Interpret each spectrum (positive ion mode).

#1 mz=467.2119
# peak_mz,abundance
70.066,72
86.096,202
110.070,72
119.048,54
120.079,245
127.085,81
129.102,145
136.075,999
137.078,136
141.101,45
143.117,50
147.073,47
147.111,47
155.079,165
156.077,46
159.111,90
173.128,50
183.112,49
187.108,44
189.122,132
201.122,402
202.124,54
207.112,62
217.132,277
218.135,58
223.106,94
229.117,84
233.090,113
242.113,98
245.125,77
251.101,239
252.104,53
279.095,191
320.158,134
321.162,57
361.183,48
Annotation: Ion formula probably C21H31N4O8+. Estimated probability 0.59. Elutes at 177 s.
Peaks: 70.066 C4H8N+; 86.096 C5H12N+; 127.085 C6H11N2O+; 136.075 C8H10NO+; 141.101 C7H13N2O+; 143.117 C7H15N2O+; 147.111 C6H15N2O2+; 156.077 C6H10N3O2+; 173.128 C8H17N2O2+; 183.112 C9H15N2O2+; 187.108 C8H15N2O3+; 189.122 C8H17N2O3+; 201.122 C9H17N2O3+; 207.112 C11H15N2O2+; 217.132 C13H17N2O+; 229.117 C10H17N2O4+; 242.113 C10H16N3O4+; 251.101 C12H15N2O4+; 279.095 C13H15N2O5+ loss of C8H16N2O3
Candidates for C21H30N4O8 [M+H]+, with the chance of each: CC(C)CC(NC(=O)C(N)CC(=O)O)C(=O)NC(Cc1ccc(O)cc1)C(=O)NCC(=O)O 0.15; none of these 0.85

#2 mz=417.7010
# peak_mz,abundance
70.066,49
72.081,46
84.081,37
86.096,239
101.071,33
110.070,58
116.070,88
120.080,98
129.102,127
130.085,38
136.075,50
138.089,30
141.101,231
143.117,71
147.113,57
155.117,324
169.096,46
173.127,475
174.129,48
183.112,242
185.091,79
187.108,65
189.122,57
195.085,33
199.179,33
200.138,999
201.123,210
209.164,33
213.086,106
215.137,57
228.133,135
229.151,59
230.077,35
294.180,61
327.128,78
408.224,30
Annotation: Small ions: 147.113 C6H15N2O2+, 116.070 C5H10NO2+, 110.070 C5H8N3+, 86.096 C5H12N+. Possible markers: 86.096 (leucine or isoleucine immonium). Elutes at 178 s.

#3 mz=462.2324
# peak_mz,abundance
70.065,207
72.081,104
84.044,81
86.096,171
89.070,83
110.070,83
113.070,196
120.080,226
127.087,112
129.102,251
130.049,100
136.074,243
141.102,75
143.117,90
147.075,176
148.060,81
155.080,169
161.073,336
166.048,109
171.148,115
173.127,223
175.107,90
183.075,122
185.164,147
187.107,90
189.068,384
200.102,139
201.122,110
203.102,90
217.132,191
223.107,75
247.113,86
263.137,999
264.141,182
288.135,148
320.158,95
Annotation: Ion formula C21H36NO10+; adduct and structure open. This scan alone may not settle the call. Elutes at 179 s.

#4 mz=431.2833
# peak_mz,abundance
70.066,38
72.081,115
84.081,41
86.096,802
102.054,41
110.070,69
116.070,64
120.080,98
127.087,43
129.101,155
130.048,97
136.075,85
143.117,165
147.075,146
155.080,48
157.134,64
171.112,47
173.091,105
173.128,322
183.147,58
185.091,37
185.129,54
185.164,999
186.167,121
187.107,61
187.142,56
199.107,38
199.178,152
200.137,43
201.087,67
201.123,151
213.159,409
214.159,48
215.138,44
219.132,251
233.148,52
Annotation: Ion C20H39N4O6+, likely [M+H]+ of C20H38N4O6; structure open. Class: Polypeptides. Estimated probability 0.78. Elutes at 184 s.
Peaks: 72.081 C4H10N+; 84.081 C5H10N+; 86.096 C5H12N+; 102.054 C4H8NO2+; 110.070 C5H8N3+; 116.070 C5H10NO2+; 127.087 C6H11N2O+; 136.075 C8H10NO+; 143.117 C7H15N2O+; 155.080 C7H11N2O2+; 157.134 C8H17N2O+; 171.112 C8H15N2O2+; 173.091 C7H13N2O3+; 173.128 C8H17N2O2+; 185.164 C10H21N2O+; 187.107 C8H15N2O3+; 201.087 C8H13N2O4+; 201.123 C9H17N2O3+; 213.159 C11H21N2O2+; 214.159 C15H20N+; 215.138 C10H19N2O3+; 233.148 C10H21N2O4+ loss of C10H18N2O2

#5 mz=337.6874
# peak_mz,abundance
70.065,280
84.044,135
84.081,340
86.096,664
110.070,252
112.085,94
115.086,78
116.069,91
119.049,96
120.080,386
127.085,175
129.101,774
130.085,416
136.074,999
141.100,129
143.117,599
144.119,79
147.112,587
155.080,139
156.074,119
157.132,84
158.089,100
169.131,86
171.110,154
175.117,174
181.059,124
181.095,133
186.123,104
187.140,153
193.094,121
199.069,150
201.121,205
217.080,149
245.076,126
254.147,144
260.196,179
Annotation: Small ions: 115.086 C5H11N2O+, 110.070 C5H8N3+, 86.096 C5H12N+, 84.081 C5H10N+, 84.044 C4H6NO+, 70.065 C4H8N+. Possible markers: 110.070 (histidine immonium), 86.096 (leucine or isoleucine immonium), 84.081 (lysine or pipecolate immonium). Elutes at 186 s.

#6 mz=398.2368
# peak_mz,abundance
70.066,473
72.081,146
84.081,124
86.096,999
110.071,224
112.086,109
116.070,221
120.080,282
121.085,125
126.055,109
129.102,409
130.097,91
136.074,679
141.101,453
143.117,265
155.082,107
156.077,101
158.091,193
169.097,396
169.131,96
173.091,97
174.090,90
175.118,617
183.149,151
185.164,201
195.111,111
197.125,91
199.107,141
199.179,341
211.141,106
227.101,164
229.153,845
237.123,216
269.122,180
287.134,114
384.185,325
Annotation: Small ions: 173.091 C7H13N2O3+, 169.097 C8H13N2O2+, 130.097 C5H12N3O+, 126.055 C6H8NO2+, 116.070 C5H10NO2+, 112.086 C5H10N3+, 110.071 C5H8N3+, 86.096 C5H12N+, 84.081 C5H10N+, 72.081 C4H10N+, 70.066 C4H8N+. Possible markers: 110.071 (histidine immonium), 86.096 (leucine or isoleucine immonium), 70.066 (proline immonium). Elutes at 187 s.

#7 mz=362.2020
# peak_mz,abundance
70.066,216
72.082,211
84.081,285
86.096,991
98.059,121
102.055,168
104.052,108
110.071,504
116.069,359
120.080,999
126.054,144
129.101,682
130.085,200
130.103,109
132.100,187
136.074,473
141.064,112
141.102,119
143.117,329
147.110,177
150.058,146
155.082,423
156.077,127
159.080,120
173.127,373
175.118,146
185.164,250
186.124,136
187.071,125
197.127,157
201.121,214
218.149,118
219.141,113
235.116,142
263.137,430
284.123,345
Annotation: Small ions: 141.102 C7H13N2O+, 102.055 C4H8NO2+, 86.096 C5H12N+, 84.081 C5H10N+, 70.066 C4H8N+. Possible markers: 86.096 (leucine or isoleucine immonium), 84.081 (lysine or pipecolate immonium), 70.066 (proline immonium). Elutes at 188 s.

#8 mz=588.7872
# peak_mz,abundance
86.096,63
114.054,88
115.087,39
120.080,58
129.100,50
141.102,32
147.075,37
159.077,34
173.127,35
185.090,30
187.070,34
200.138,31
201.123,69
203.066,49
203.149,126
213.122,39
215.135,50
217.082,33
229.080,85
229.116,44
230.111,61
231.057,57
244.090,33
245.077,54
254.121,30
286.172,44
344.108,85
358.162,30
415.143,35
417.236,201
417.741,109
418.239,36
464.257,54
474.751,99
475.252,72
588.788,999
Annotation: Small ions: 147.075 C5H11N2O3+, 115.087 C5H11N2O+, 114.054 C5H8NO2+, 86.096 C5H12N+. Possible markers: 86.096 (leucine or isoleucine immonium). Elutes at 191 s.

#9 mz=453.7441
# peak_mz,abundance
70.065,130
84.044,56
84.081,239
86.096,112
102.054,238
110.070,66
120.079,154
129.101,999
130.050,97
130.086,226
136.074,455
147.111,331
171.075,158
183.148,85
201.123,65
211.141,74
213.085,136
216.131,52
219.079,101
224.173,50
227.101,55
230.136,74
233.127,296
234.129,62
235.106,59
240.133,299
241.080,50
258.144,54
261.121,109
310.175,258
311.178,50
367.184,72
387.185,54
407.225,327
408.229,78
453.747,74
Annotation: Small ions: 130.086 C6H12NO2+, 130.050 C5H8NO3+, 110.070 C5H8N3+, 102.054 C4H8NO2+, 86.096 C5H12N+, 84.081 C5H10N+, 84.044 C4H6NO+, 70.065 C4H8N+. Possible markers: 84.081 (lysine or pipecolate immonium). Elutes at 191 s.

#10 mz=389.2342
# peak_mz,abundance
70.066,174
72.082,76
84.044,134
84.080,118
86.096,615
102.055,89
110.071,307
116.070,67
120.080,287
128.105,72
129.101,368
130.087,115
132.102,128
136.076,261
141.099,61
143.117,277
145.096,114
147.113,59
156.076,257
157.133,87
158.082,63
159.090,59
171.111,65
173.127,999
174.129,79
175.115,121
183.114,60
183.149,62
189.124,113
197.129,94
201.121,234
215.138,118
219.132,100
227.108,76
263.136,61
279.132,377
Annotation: Small ions: 156.076 C6H10N3O2+, 147.113 C6H15N2O2+, 145.096 C6H13N2O2+, 143.117 C7H15N2O+, 136.076 C8H10NO+, 132.102 C6H14NO2+, 130.087 C6H12NO2+, 116.070 C5H10NO2+, 110.071 C5H8N3+, 102.055 C4H8NO2+, 86.096 C5H12N+, 84.080 C5H10N+, 84.044 C4H6NO+. Possible markers: 136.076 (tyrosine immonium), 110.071 (histidine immonium), 86.096 (leucine or isoleucine immonium). Elutes at 192 s.

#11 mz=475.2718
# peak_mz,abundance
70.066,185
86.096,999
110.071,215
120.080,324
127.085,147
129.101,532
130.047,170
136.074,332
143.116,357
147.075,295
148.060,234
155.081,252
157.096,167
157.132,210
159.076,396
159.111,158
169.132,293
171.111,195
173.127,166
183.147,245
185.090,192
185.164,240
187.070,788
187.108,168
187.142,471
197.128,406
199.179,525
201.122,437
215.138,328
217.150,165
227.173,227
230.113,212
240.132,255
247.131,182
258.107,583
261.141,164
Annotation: Small ions: 159.076 C6H11N2O3+, 147.075 C5H11N2O3+, 86.096 C5H12N+. Possible markers: 86.096 (leucine or isoleucine immonium). Elutes at 193 s.

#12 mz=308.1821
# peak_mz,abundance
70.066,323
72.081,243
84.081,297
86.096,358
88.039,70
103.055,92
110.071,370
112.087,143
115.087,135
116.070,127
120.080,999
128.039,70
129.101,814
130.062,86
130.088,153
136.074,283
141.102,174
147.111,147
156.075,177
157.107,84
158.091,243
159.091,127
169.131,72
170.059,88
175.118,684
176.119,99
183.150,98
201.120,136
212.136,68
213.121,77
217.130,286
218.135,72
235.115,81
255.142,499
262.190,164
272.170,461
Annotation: Small ions: 159.091 C10H11N2+, 158.091 C6H12N3O2+, 157.107 C6H13N4O+, 116.070 C5H10NO2+, 115.087 C5H11N2O+, 103.055 C8H7+, 88.039 C3H6NO2+, 86.096 C5H12N+, 84.081 C5H10N+, 72.081 C4H10N+, 70.066 C4H8N+. Possible markers: 86.096 (leucine or isoleucine immonium), 84.081 (lysine or pipecolate immonium), 70.066 (proline immonium). Elutes at 195 s.

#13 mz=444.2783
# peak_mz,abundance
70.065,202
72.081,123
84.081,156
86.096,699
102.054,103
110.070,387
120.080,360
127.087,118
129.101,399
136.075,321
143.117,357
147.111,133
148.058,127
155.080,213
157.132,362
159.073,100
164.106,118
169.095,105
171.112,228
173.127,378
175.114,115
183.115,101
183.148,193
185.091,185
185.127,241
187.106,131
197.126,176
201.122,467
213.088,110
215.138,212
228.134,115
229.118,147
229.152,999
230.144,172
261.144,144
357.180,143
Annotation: Small ions: 136.075 C8H10NO+, 127.087 C6H11N2O+, 110.070 C5H8N3+, 86.096 C5H12N+, 84.081 C5H10N+, 72.081 C4H10N+, 70.065 C4H8N+. Possible markers: 136.075 (tyrosine immonium), 110.070 (histidine immonium), 86.096 (leucine or isoleucine immonium). Elutes at 195 s.

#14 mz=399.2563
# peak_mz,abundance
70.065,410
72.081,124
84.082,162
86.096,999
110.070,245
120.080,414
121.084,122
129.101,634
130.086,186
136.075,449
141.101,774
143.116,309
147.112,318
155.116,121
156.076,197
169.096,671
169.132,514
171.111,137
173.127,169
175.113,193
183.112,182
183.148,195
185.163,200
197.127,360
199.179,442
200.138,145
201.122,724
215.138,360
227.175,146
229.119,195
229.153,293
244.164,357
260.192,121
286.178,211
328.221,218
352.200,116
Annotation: Small ions: 156.076 C6H10N3O2+, 147.112 C6H15N2O2+, 86.096 C5H12N+, 72.081 C4H10N+, 70.065 C4H8N+. Possible markers: 86.096 (leucine or isoleucine immonium), 70.065 (proline immonium). Elutes at 200 s.

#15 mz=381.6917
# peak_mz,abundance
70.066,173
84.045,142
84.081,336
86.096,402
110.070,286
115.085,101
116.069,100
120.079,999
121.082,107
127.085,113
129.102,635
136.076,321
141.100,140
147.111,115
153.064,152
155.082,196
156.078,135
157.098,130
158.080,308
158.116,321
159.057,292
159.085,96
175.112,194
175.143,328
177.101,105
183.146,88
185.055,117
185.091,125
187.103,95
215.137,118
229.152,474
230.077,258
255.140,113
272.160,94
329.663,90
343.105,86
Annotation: Small ions: 136.076 C8H10NO+, 110.070 C5H8N3+, 86.096 C5H12N+, 84.081 C5H10N+, 84.045 C4H6NO+. Possible markers: 136.076 (tyrosine immonium), 110.070 (histidine immonium), 86.096 (leucine or isoleucine immonium). Elutes at 202 s.

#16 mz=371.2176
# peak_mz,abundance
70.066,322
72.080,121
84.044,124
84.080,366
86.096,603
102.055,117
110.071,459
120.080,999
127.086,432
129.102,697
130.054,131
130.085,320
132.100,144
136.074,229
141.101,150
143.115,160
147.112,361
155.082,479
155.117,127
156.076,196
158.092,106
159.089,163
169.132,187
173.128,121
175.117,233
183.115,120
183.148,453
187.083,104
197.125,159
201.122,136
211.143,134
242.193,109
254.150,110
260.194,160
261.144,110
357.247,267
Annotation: Small ions: 156.076 C6H10N3O2+, 155.117 C8H15N2O+, 147.112 C6H15N2O2+, 127.086 C6H11N2O+, 110.071 C5H8N3+, 102.055 C4H8NO2+, 86.096 C5H12N+, 84.080 C5H10N+, 84.044 C4H6NO+, 72.080 C4H10N+. Possible markers: 110.071 (histidine immonium), 86.096 (leucine or isoleucine immonium), 84.080 (lysine or pipecolate immonium). Elutes at 203 s.

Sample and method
Source given for the study: food metagenome
MS platform: maXis
Extract: ethanol
Material: food and beverage
Method: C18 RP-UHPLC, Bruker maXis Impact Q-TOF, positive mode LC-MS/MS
Title: Global Foodomics dataset 3500
